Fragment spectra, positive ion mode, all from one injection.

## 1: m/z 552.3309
- > 33 %: 184.073 [C5H15NO4P+]
- 8–33 %: 104.109 187.152 446.227 464.238 [C21H39NO8P+ loss of C5H12O] 503.659 511.338
- ≤ 8 %: 109.066 [C7H9O+] 119.086 [C9H11+] 133.066 185.081 [C9H13O4+] 188.116 195.167 217.114 229.123 [C15H17O2+] 233.157 239.097 247.112 [C18H15O+] 257.226 [C19H29+] 267.054 299.094 300.134 [C14H23NO4P+] 323.130 327.161 333.207 339.272 403.300 406.108 434.206 434.488 455.290 [C25H44O5P+ loss of CH7NO4] 496.365 508.256 529.338 534.331 535.319
-> Composition C26H51NO9P+; not identified further. This scan alone may not settle the call. (p = 0.95). Retention 5.0 min.

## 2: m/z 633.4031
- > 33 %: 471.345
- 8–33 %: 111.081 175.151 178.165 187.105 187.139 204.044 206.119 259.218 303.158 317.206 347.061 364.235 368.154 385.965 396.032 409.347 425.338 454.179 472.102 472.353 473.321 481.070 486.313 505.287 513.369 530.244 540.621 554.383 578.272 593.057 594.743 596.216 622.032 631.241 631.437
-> Best ion formula, uncertain: C36H57O9+. This scan alone may not settle the call. Some main peaks are unassigned, so the spectrum may be mixed. Retention 5.0 min.

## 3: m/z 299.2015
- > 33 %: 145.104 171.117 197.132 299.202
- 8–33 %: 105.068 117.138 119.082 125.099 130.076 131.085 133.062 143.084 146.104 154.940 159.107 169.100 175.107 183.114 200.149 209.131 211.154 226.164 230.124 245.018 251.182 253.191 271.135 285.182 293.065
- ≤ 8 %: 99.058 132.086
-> Ion C20H27O2+, likely [M+H]+ of C20H26O2; structure open. Some main peaks are unassigned, so the spectrum may be mixed. Retention 5.2 min.

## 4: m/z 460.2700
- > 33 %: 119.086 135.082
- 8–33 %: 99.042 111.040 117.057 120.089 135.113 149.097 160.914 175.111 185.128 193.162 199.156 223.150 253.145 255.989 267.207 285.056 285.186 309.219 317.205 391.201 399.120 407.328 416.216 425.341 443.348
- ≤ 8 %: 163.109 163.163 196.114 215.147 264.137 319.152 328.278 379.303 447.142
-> Composition C26H38NO6+; not identified further. This scan alone may not settle the call. Retention 5.4 min.

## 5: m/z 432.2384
- > 33 %: 119.087 [C9H11+] 135.081 [C9H11O+]
- 8–33 %: 95.088 107.086 [C8H11+] 112.049 120.089 136.085
- ≤ 8 %: 103.041 106.072 111.041 119.146 135.125 137.084 147.069 149.059 [C9H9O2+] 152.894 167.087 170.850 177.090 [C11H13O2+] 188.157 195.098 206.963 208.112 [C15H14N+] 214.991 221.035 225.129 [C16H17O+] 240.128 242.107 243.147 246.963 257.154 [C17H21O2+] 273.020 281.138 [C15H21O5+] 355.270 361.305 367.148
-> Best ion formula, uncertain: C24H34NO6+. (p = 0.81). Retention 5.4 min.

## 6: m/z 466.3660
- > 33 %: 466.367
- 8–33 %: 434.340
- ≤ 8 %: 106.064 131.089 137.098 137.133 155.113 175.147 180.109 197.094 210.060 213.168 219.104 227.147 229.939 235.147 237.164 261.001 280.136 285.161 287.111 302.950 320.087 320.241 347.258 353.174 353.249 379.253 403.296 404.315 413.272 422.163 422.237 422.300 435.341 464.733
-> Mass differences fit CH4O to 434.340. Low-mass fragments fit 137.133 C10H17+. No formula scored well. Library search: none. Retention 5.5 min.

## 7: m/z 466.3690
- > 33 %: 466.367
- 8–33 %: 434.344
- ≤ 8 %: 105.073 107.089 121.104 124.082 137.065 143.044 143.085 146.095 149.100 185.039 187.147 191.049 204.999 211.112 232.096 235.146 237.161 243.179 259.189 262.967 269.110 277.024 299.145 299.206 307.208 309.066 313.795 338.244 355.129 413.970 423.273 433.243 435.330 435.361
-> Mass differences fit CH5N to 435.330, CH4O to 434.344. Low-mass fragments fit 143.044 C5H7N2O3+. No formula scored well. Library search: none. Retention 5.5 min.

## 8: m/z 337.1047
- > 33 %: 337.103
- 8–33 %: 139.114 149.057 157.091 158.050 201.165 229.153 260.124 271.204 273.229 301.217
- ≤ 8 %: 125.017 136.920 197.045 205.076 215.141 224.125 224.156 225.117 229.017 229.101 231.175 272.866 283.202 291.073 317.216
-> Composition C18H18NaO5+; not identified further. This scan alone may not settle the call. Retention 5.6 min.

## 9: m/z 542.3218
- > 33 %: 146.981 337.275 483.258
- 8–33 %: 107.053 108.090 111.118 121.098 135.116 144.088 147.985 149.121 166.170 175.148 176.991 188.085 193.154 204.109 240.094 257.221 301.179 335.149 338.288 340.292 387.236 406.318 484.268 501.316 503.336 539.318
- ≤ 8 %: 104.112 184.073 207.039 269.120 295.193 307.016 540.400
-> Best ion formula, uncertain: C28H49NO7P+. This scan alone may not settle the call. Retention 5.8 min.

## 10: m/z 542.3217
- > 33 %: 146.983 [C4H4O4P+] 337.276 483.245
- 8–33 %: 125.101 132.047 133.104 147.008 151.152 152.152 155.089 165.158 184.072 [C5H15NO4P+] 203.106 [C13H15O2+] 208.208 [C14H26N+] 212.048 217.163 240.152 263.237 [C18H31O+] 321.130 338.277 339.268 371.693 438.187 484.246 539.815 542.314
- ≤ 8 %: 153.138 202.028 216.040 268.119 300.225 306.164 358.678 446.048 479.260 540.349
-> A weak lead: LPC 20:5, C28H48NO7P, [M+H]+. (p = 0.57). Retention 5.8 min.

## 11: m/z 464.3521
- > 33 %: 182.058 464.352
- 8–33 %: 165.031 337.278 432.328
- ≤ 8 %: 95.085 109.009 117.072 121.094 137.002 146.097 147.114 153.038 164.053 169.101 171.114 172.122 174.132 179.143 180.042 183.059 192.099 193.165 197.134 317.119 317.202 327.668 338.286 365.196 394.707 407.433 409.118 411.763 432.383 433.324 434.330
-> Mass differences fit CH4O to 432.328. Low-mass fragments fit 95.085 C7H11+. No formula scored well. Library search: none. Retention 5.8 min.

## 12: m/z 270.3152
- > 33 %: 270.314 [C18H40N+ precursor]
- 8–33 %: 158.190 [C10H24N+]
- ≤ 8 %: 123.018 136.931 145.069 156.181 157.101 159.192 163.976 173.129 195.114 212.130
-> Composition C18H40N+; not identified further. This scan alone may not settle the call. (p = 0.97). Retention 5.8 min.

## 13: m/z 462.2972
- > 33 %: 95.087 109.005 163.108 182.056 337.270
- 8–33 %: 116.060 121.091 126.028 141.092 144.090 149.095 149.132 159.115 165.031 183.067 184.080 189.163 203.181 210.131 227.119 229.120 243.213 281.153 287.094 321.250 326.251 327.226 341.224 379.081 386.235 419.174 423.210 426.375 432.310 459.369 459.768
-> Low-mass fragments fit 141.092 C8H13O2+, 95.087 C7H11+. No formula scored well. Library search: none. Retention 5.8 min.

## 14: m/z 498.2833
- > 33 %: 313.273 [C19H37O3+]
- 8–33 %: 173.021 [C3H10O6P+] 314.278
- ≤ 8 %: 98.984 [H4O4P+] 111.083 111.118 131.086 [C10H11+] 135.118 141.096 149.136 155.014 155.082 [C5H16O3P+] 161.061 174.023 184.070 184.122 185.131 [C14H17+] 187.057 190.158 [C13H20N+] 201.173 239.241 240.248 254.113 [C9H21NO5P+] 277.061 280.271 283.239 290.158 301.161 326.281 327.270 335.184 [C19H27O5+] 337.212 [C16H34O5P+] 368.246 393.234 438.321 452.316
-> Best ion formula, uncertain: C22H45NO9P+. Likely class: Glycerophospholipids. (p = 0.69). Retention 5.9 min.

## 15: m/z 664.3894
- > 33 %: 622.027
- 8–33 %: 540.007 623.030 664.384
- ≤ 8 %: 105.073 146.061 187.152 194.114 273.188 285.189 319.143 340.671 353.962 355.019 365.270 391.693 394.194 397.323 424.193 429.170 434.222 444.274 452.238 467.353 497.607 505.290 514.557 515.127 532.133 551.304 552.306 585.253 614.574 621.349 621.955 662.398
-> Composition C31H55N5NaO9+; not identified further. Another ion of the same compound would help confirm this. Some main peaks are unassigned, so the spectrum may be mixed. Retention 5.9 min.

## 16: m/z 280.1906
- > 33 %: 224.128 [C12H18NO3+ loss of C4H8] 280.188 [C16H26NO3+ precursor]
- 8–33 %: 130.886 134.937 150.090 152.108 167.080 191.141 [C13H19O+ loss of C3H7NO2] 195.090 206.050 219.063 225.137 233.228
- ≤ 8 %: 217.164 220.067 249.076 251.155
-> Best ion formula, uncertain: C16H26NO3+. This scan alone may not settle the call. (p = 0.90). Retention 6.0 min.
Possible structures for C16H25NO3 [M+H]+ (probability): Axomadol, COc1cccc(C2(O)CC(O)CCC2CN(C)C)c1 (0.11); other (0.89)

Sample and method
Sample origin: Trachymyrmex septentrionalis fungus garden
Acquired on: maXis
Preparation in this study: Fungus gardens extracted with dichloromethane:methanol 2:1; UltiMate 3000 UPLC, Kinetex C18 1.7 um 50x2.1 mm column, maXis Q-TOF, ESI positive.
Run details: material: fungus garden; latitude and longitude as deposited: 34.58 N, 78.45 W; extract: dichloromethane-methanol 2:1; method: reverse phase C18, ESI positive, maXis Q-TOF
Title: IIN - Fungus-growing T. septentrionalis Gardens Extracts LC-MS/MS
